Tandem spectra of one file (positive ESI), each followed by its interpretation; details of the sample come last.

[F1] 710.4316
peak(69.0341, 163)[C4H5O+] peak(71.0495, 109)[C4H7O+] peak(81.0337, 93)[C5H5O+] peak(83.0858, 54)[C6H11+] peak(85.0285, 51)[C4H5O2+] peak(85.0651, 75)[C5H9O+] peak(97.0288, 244)[C5H5O2+] peak(97.1012, 51)[C7H13+]
peak(99.0441, 65)[C5H7O2+] peak(109.0287, 261)[C6H5O2+] peak(115.0390, 298)[C5H7O3+] peak(127.0387, 93)[C6H7O3+] peak(145.0488, 56)[C6H9O4+] peak(163.0594, 78)[C6H11O5+] peak(199.0969, 37) peak(209.1897, 613)[C14H25O+]
peak(215.0901, 47) peak(217.1067, 434)[C10H17O5+] peak(233.1013, 412)[C10H17O6+] peak(251.1119, 993)[C10H19O7+] peak(275.1114, 64)[C12H19O7+] peak(297.2419, 144)[C18H33O3+] peak(371.2419, 1000)[C20H35O6+] peak(386.1843, 34)
peak(389.2507, 62) peak(441.2837, 77)[C24H41O7+] peak(459.2943, 538)[C24H43O8+] peak(477.3094, 50)
Identity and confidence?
Tentative composition C34H64NO14+. (p = 0.51). RT 16.4 min.

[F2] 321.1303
peak(304.1272, 851)[C15H21NaO5+•] peak(321.1300, 1000)[C15H22NaO6+ precursor]
Annotation?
Tentative composition C15H22NaO6+. (p = 0.88). RT 16.4 min.

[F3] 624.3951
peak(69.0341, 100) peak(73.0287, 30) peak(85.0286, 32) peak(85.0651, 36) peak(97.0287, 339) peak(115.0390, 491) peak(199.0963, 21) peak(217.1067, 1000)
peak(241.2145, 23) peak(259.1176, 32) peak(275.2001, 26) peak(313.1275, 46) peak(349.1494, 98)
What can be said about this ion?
Tentative formulas, best first: C30H58NO12+ (81% of fragment height). Assuming C30H58NO12+: assigned ions: 349.1494 C15H25O9+, 313.1275 C15H21O7+, 217.1067 C10H17O5+, 115.0390 C5H7O3+, 97.0287 C5H5O2+, 69.0341 C4H5O+. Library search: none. RT 16.8 min.

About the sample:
Organism: Solanum
Mass spectrometer: Q Exactive Plus
Preparation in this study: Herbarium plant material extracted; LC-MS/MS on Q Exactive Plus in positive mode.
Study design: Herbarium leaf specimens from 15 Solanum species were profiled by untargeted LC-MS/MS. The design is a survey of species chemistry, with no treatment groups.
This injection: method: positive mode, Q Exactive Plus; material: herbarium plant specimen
Study: RFA Herbarium Solanum samples 2018
Accession: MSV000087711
